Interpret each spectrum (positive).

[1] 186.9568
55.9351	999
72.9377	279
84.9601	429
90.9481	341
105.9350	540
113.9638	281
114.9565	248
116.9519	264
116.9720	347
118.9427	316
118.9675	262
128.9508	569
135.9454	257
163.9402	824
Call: Reads as inorganic or metal-containing ion. (p = 0.80). Elutes at 2.3 min.

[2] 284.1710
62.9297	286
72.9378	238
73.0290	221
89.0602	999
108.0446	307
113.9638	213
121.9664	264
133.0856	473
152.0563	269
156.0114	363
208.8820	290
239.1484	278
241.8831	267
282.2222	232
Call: Best ion formula, uncertain: C11H26NO7+. Much of the strong signal is not assigned to this ion. Elutes at 2.2 min.

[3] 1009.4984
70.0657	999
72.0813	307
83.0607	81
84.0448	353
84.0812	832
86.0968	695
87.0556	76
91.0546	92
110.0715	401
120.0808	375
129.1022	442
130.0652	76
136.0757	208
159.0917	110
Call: By mass alone: 159.0917 C10H11N2+, 136.0757 C8H10NO+, 130.0652 C9H8N+, 129.1022 C6H13N2O+, 120.0808 C8H10N+, 110.0715 C5H8N3+, 91.0546 C7H7+, 87.0556 C3H7N2O+, 86.0968 C5H12N+, 84.0812 C5H10N+, 84.0448 C4H6NO+, 83.0607 C4H7N2+, 72.0813 C4H10N+, 70.0657 C4H8N+. Elutes at 2.6 min.

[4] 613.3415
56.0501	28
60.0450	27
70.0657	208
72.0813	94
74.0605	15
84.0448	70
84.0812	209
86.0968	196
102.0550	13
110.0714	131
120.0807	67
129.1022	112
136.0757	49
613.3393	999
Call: By mass alone: 136.0757 C8H10NO+, 120.0807 C8H10N+, 110.0714 C5H8N3+, 102.0550 C4H8NO2+, 86.0968 C5H12N+, 84.0812 C5H10N+, 84.0448 C4H6NO+, 74.0605 C3H8NO+, 72.0813 C4H10N+, 70.0657 C4H8N+, 60.0450 C2H6NO+, 56.0501 C3H6N+. Elutes at 2.3 min.

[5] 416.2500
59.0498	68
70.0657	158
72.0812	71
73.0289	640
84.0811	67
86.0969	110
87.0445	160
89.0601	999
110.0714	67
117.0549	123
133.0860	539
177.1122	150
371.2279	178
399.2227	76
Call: C17H38NO10+; most likely C17H34O10 as [M+NH4]+. No structure assigned. Likely class: Carboxylic acids and derivatives. (p = 0.86). Elutes at 2.3 min.
Assigned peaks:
- 399.2227: C17H35O10+
- 371.2279: C16H35O9+
- 177.1122: C8H17O4+
- 133.0860: C6H13O3+
- 117.0549: C5H9O3+
- 89.0601: C4H9O2+
- 87.0445: C4H7O2+
- 73.0289: C3H5O2+
- 59.0498: C3H7O+
Chance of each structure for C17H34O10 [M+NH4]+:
- O=COCCOCCOCCOCCOCCOCCOCCOCCO (in silico), p=0.21
- none of these, p=0.79

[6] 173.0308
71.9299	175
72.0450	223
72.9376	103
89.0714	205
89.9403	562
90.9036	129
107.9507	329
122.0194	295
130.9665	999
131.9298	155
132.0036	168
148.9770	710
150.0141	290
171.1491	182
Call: Reads as inorganic or metal-containing ion. (p = 0.80). Elutes at 2.5 min.

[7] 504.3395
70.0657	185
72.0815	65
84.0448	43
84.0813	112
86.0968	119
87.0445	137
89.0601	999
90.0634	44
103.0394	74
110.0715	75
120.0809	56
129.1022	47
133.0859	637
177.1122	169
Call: Best ion formula, uncertain: C22H50NO11+. (p = 0.70). Elutes at 2.3 min.
Assigned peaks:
- 177.1122: C8H17O4+
- 133.0859: C6H13O3+
- 103.0394: C4H7O3+
- 89.0601: C4H9O2+
- 87.0445: C4H7O2+

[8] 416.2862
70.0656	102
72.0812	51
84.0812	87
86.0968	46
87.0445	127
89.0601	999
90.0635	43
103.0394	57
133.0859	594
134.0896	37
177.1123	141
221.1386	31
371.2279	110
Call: C18H42NO9+; most likely C18H38O9 as [M+NH4]+. No structure assigned. Likely class: Organooxygen compounds. (p = 0.82). Elutes at 2.2 min.
Assigned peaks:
- 371.2279: C16H35O9+
- 177.1123: C8H17O4+
- 133.0859: C6H13O3+
- 103.0394: C4H7O3+
- 89.0601: C4H9O2+
- 87.0445: C4H7O2+
Chance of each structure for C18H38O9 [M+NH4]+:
- 3,6,9,12,15,18,21,24-octaoxahexacosan-1-ol, CCOCCOCCOCCOCCOCCOCCOCCOCCO, p=0.41
- none of these, p=0.59

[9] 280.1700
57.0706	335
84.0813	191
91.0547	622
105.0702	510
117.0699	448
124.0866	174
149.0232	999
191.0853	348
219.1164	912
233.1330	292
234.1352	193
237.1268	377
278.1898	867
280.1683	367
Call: Composition C19H22NO+; not identified further. Elutes at 2.6 min.

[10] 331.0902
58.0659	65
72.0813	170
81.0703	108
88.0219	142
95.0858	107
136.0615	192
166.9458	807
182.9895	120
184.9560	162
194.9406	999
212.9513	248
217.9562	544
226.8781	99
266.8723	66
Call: By mass alone: 95.0858 C7H11+, 81.0703 C6H9+, 72.0813 C4H10N+, 58.0659 C3H8N+. Elutes at 2.7 min.

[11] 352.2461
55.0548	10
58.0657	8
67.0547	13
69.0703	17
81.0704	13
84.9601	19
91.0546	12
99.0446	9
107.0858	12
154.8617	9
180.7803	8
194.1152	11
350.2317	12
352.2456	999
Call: Best ion formula, uncertain: C18H35NNaO4+. Another ion of the same compound would help confirm this. (p = 0.74). Elutes at 2.5 min.
Assigned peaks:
- 352.2456: precursor
- 194.1152: C9H17NNaO2+
- 107.0858: C8H11+
- 99.0446: C5H7O2+
- 91.0546: C7H7+
- 81.0704: C6H9+
- 69.0703: C5H9+
- 67.0547: C5H7+
- 58.0657: C3H8N+
- 55.0548: C4H7+

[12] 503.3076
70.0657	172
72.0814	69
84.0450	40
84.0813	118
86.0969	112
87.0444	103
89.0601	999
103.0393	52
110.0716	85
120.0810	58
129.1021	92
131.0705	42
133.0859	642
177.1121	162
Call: By mass alone: 133.0859 C6H13O3+, 120.0810 C8H10N+, 110.0716 C5H8N3+, 103.0393 C4H7O3+, 89.0601 C4H9O2+, 87.0444 C4H7O2+, 86.0969 C5H12N+, 84.0813 C5H10N+, 72.0814 C4H10N+, 70.0657 C4H8N+. Candidate ion formulas, none certain: C23H43N4O8+ (95% of fragment height). Elutes at 2.3 min.

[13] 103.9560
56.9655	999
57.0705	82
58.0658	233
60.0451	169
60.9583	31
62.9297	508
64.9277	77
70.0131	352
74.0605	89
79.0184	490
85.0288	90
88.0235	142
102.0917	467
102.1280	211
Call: Not annotated. Elutes at 2.5 min.

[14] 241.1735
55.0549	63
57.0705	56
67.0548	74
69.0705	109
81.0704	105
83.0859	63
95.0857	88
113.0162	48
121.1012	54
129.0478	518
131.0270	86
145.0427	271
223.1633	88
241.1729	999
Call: Neutral losses: H2O to 223.1633. By mass alone: 121.1012 C9H13+, 95.0857 C7H11+, 83.0859 C6H11+, 81.0704 C6H9+, 69.0705 C5H9+, 67.0548 C5H7+, 57.0705 C4H9+, 55.0549 C4H7+. Elutes at 2.6 min.

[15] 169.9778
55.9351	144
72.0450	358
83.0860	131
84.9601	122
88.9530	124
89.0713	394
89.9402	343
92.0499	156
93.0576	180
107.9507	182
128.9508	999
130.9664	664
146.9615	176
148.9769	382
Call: Reads as inorganic or metal-containing ion. (p = 0.80). Elutes at 2.5 min.

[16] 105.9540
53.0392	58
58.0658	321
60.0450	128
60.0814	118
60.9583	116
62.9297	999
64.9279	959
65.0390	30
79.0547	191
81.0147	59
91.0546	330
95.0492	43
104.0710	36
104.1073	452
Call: No annotation. Elutes at 2.6 min.

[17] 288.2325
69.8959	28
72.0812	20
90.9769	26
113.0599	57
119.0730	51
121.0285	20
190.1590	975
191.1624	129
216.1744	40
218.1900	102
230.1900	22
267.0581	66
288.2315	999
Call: C19H30NO+; most likely C19H29NO as [M+H]+. No structure assigned. (p = 0.80). Elutes at 2.6 min.
Assigned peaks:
- 288.2315: precursor
- 218.1900: C15H24N+
- 216.1744: C15H22N+
- 190.1590: C13H20N+

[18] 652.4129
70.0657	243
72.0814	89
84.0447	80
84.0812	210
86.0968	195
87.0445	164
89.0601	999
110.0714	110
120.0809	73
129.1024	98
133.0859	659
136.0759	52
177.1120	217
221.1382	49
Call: Best ion formula, uncertain: C28H62NO15+. Likely class: Organooxygen compounds. (p = 0.90). Elutes at 2.3 min.
Assigned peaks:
- 221.1382: C10H21O5+
- 177.1120: C8H17O4+
- 133.0859: C6H13O3+
- 89.0601: C4H9O2+
- 87.0445: C4H7O2+

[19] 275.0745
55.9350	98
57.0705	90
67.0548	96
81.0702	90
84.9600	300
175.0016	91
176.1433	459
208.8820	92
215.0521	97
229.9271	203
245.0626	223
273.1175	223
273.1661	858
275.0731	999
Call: By mass alone: 81.0702 C6H9+, 67.0548 C5H7+, 57.0705 C4H9+. Elutes at 2.5 min.

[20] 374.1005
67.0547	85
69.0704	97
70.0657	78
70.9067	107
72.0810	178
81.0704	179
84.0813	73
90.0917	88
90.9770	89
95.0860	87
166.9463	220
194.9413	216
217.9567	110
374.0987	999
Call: By mass alone: 95.0860 C7H11+, 90.0917 C4H12NO+, 84.0813 C5H10N+, 81.0704 C6H9+, 72.0810 C4H10N+, 70.0657 C4H8N+, 69.0704 C5H9+, 67.0547 C5H7+. Elutes at 2.6 min.

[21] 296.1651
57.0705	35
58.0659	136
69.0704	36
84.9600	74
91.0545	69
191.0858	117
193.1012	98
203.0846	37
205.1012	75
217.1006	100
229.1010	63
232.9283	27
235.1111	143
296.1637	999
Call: Composition C19H22NO2+; not identified further. (p = 0.98). Elutes at 2.4 min.
Assigned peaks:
- 296.1637: precursor
- 229.1010: C18H13+
- 217.1006: C17H13+
- 205.1012: C16H13+
- 193.1012: C15H13+
- 191.0858: C15H11+
- 91.0545: C7H7+
- 69.0704: C5H9+
- 57.0705: C4H9+

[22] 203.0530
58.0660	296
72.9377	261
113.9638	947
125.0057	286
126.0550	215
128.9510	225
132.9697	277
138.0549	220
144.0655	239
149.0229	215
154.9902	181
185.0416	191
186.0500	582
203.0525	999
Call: Best ion formula, uncertain: C12H11OS+. Much of the strong signal is not assigned to this ion. Elutes at 2.6 min.

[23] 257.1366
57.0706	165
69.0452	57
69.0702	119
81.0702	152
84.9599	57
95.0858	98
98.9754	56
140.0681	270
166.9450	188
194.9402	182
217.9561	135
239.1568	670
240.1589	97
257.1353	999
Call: By mass alone: 95.0858 C7H11+, 81.0702 C6H9+, 69.0702 C5H9+, 69.0452 C3H5N2+, 57.0706 C4H9+. Elutes at 2.5 min.

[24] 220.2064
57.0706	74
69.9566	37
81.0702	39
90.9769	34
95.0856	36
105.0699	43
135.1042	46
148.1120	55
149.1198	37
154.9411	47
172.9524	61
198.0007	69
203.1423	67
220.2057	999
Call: Best ion formula, uncertain: C15H26N+. (p = 0.82). Elutes at 2.6 min.
Assigned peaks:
- 220.2057: precursor
- 149.1198: C10H15N+•
- 148.1120: C10H14N+
- 135.1042: C9H13N+•
- 105.0699: C8H9+
- 95.0856: C7H11+
- 81.0702: C6H9+
- 57.0706: C4H9+

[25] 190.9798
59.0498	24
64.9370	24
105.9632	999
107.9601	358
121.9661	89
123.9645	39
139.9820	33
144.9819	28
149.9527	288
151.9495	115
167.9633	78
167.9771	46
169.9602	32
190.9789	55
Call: Reads as inorganic or metal-containing ion. (p = 0.80). Elutes at 2.7 min.

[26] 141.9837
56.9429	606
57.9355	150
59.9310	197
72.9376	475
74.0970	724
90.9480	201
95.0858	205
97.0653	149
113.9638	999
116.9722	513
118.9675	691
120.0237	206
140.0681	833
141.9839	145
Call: Reads as inorganic or metal-containing ion. (p = 0.80). Elutes at 2.5 min.

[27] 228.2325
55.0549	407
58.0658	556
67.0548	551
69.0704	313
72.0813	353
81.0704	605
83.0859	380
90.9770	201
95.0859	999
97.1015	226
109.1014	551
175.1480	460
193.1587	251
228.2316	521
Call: C14H30NO+; most likely C14H29NO as [M+H]+. No structure assigned. (p = 0.78). Elutes at 2.7 min.
Assigned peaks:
- 228.2316: precursor
- 109.1014: C8H13+
- 97.1015: C7H13+
- 95.0859: C7H11+
- 83.0859: C6H11+
- 81.0704: C6H9+
- 72.0813: C4H10N+
- 69.0704: C5H9+
- 67.0548: C5H7+
- 58.0658: C3H8N+
- 55.0549: C4H7+

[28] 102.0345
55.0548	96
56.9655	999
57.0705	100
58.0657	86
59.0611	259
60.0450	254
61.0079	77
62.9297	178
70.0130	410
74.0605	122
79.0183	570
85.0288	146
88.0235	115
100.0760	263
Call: No confident match or formula. Elutes at 2.7 min.

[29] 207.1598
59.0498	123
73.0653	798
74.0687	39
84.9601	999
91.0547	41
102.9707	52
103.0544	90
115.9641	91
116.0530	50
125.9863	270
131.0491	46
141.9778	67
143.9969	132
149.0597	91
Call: C10H23O4+; most likely C10H22O4 as [M+H]+. No structure assigned. Much of the strong signal is not assigned to this ion. Elutes at 2.4 min.

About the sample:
Mass spectrometer: Q Exactive Plus
Study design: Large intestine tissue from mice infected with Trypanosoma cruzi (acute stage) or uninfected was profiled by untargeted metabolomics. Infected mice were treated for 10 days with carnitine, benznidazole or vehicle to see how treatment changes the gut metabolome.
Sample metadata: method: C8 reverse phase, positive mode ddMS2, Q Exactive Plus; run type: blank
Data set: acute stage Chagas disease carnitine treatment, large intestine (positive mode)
